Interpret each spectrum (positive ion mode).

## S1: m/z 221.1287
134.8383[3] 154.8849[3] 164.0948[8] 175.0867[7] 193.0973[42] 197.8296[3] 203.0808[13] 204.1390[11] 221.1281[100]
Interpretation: Likely formula C12H16N2O2 ([M+H]+, ion C12H17N2O2+). Confidence 0.85. Observed at 41 s.
Peak formulas, by exact mass: 164.0948 C9H12N2O+•; 175.0867 C10H11N2O+ (loss of C2H6O); 193.0973 C10H13N2O2+ (loss of C2H4); 221.1281 C12H17N2O2+ precursor
Candidates for C12H16N2O2 [M+H]+, with the chance of each: ethyl 2-amino-5,6,7,8-tetrahydroquinoline-3-carboxylate, CCOC(=O)c1cc2c(nc1N)CCCC2: 0.39; ethyl 2-pyridin-3-ylpyrrolidine-1-carboxylate, CCOC(=O)N1CCCC1c1cccnc1: 0.03; none of these: 0.58

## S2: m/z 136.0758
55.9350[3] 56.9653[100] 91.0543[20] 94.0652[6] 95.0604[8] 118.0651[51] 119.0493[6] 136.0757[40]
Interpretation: Ion formula C8H10NO+; adduct and structure open. Observed at 39 s.

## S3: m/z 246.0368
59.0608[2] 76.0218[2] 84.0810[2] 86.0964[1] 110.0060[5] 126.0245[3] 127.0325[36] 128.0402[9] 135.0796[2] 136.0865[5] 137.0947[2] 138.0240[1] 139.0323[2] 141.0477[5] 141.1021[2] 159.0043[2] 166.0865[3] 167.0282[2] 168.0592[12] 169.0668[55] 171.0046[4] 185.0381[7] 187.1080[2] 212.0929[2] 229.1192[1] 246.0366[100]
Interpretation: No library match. Ranked ion formulas (unconfirmed): C8H12N3O2S2+ (87% of fragment height). Top candidate: [M+H]+ of C8H11N3O2S2. If C8H12N3O2S2+: assigned ions: 185.0381 C7H9N2O2S+, 171.0046 C6H7N2S2+, 168.0592 C7H10N3S+, 167.0282 C7H7N2OS+, 141.0477 C6H9N2S+, 139.0323 C6H7N2S+, 136.0865 C7H10N3+, 127.0325 C5H7N2S+, 110.0060 C5H4NS+, 76.0218 C2H6NS+. Observed at 35 s.

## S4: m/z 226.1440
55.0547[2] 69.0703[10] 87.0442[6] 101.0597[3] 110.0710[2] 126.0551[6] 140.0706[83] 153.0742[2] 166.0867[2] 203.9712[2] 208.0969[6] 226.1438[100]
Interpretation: Best ion formula, uncertain: C12H20NO3+. Confidence 0.73. Observed at 33 s.
Peak formulas, by exact mass: 69.0703 C5H9+; 87.0442 C4H7O2+; 126.0551 C6H8NO2+; 140.0706 C7H10NO2+ (loss of C5H10O); 226.1438 C12H20NO3+ precursor

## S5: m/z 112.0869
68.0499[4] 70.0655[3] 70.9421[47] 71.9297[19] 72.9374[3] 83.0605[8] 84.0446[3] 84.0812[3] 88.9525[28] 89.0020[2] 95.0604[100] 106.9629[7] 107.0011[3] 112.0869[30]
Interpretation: [M+H]+ of C5H9N3, probably Histamine, NCCc1c[nH]cn1. Class: Organonitrogen compounds. Confidence 0.87. Observed at 40 s.
Peak formulas, by exact mass: 68.0499 C4H6N+ (loss of CH4N2); 83.0605 C4H7N2+ (loss of CH3N); 95.0604 C5H7N2+ (loss of NH3); 112.0869 C5H10N3+ precursor
Candidates for C5H9N3 [M+H]+, with the chance of each: Histamine, NCCc1c[nH]cn1: 0.87; none of these: 0.13

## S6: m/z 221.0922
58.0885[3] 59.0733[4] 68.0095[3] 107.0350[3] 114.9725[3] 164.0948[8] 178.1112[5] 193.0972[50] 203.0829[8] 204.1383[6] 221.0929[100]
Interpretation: Likely formula C11H12N2O3 ([M+H]+, ion C11H13N2O3+). Confidence 0.87. Observed at 42 s.
Peak formulas, by exact mass: 164.0948 C9H12N2O+•; 193.0972 C10H13N2O2+ (loss of CO); 221.0929 C11H13N2O3+ precursor
Candidates for C11H12N2O3 [M+H]+, with the chance of each: 1,3-dimethyl-2-oxo-3,4-dihydroquinoxaline-6-carboxylic acid, CC1Nc2cc(C(=O)O)ccc2N(C)C1=O: 0.11; none of these: 0.89

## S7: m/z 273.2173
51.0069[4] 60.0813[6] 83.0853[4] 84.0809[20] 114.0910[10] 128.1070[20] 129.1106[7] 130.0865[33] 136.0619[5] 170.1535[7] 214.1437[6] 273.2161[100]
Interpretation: Likely formula C14H28N2O3 ([M+H]+, ion C14H29N2O3+). Class: Carboxylic acids and derivatives. Confidence 0.71. Observed at 39 s.
Peak formulas, by exact mass: 51.0069 H3O3+; 60.0813 C3H10N+; 83.0853 C6H11+; 84.0809 C5H10N+; 114.0910 C6H12NO+; 128.1070 C7H14NO+; 130.0865 C6H12NO2+; 170.1535 C10H20NO+; 214.1437 C11H20NO3+ (loss of C3H9N); 273.2161 C14H29N2O3+ precursor

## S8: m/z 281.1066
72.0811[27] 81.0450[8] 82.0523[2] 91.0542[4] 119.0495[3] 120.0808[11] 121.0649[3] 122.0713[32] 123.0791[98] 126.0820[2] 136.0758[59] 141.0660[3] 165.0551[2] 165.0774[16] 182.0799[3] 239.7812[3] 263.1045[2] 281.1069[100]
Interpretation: [M+H]+ of C12H16N4O2S; best candidate, uncertain: Cc1ncc(Cn2c(C)c(CCO)sc2=O)c(N)n1. Confidence 0.52. Observed at 33 s.
Peak formulas, by exact mass: 72.0811 C4H10N+; 81.0450 C4H5N2+; 120.0808 C8H10N+; 122.0713 C6H8N3+; 123.0791 C6H9N3+•; 136.0758 C8H10NO+; 165.0774 C7H9N4O+; 281.1069 C12H17N4O2S+ precursor
Candidates, with the chance of each: Cc1ncc(Cn2c(C)c(CCO)sc2=O)c(N)n1 as [M+H]+: 0.52; Cc1ncc(C[n+]2csc(CCOO)c2C)c(N)n1 as [M]+: 0.06; CC1=C(CCO)S(=O)C=[N+]1Cc1cnc(C)nc1N as [M]+: 0.04; Cc1ncc(C[n+]2csc(C(O)CO)c2C)c(N)n1 as [M]+: 0.03; none of these: 0.35

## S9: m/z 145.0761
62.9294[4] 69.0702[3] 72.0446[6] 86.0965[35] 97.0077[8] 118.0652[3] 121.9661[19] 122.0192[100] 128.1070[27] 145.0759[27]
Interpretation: Ion formula C9H9N2+; adduct and structure open. This ion alone may not settle the call. Some main peaks are unassigned, so the spectrum may be mixed. Observed at 40 s.

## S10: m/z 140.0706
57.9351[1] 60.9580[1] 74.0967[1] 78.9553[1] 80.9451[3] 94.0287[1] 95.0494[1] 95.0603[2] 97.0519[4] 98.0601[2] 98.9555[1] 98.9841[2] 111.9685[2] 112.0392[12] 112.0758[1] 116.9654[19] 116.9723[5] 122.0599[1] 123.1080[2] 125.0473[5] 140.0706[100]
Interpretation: Likely formula C7H9NO2 ([M+H]+, ion C7H10NO2+). Observed at 34 s.

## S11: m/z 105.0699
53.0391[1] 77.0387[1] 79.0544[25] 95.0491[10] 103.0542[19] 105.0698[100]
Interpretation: Ion formula C8H9+; adduct and structure open. Observed at 38 s.

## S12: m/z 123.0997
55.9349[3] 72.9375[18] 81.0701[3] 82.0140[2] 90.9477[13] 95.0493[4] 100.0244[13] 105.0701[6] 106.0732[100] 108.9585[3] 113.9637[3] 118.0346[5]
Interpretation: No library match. No confident formula. Neutral losses: NH3 to 106.0732. Observed at 38 s.

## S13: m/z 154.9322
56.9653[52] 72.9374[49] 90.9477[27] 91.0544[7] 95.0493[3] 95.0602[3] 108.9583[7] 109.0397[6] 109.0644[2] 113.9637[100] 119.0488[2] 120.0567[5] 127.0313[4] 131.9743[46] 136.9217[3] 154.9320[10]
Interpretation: Reads as inorganic or metal-containing ion. Confidence 0.80. Observed at 41 s.

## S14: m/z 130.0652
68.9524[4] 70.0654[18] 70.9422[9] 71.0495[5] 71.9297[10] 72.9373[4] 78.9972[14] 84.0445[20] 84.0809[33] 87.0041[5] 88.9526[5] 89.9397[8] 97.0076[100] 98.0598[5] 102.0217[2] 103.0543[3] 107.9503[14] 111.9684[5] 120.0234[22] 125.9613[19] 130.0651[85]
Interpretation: Best ion formula, uncertain: C9H8N+. Some main peaks are unassigned, so the spectrum may be mixed. Observed at 37 s.

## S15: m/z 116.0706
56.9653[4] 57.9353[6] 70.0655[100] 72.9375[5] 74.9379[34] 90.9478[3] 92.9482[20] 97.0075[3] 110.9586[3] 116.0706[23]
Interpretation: [M+H]+ of C5H9NO2; best candidate, uncertain: Proline, O=C(O)C1CCCN1. Class: Carboxylic acids and derivatives. Confidence 0.67. Observed at 42 s.
Peak formulas, by exact mass: 70.0655 C4H8N+ (loss of CH2O2); 116.0706 C5H10NO2+ precursor
Candidates for C5H9NO2 [M+H]+, with the chance of each: Proline, O=C(O)C1CCCN1: 0.67; none of these: 0.33

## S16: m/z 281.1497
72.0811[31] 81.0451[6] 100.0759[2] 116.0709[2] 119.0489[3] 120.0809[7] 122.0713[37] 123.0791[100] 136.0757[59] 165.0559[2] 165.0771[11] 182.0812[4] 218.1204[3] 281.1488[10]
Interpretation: Ion formula C14H21N2O4+; adduct and structure open. Observed at 35 s.

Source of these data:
Source given for the study: environmental samples
Acquired on: Q Exactive
This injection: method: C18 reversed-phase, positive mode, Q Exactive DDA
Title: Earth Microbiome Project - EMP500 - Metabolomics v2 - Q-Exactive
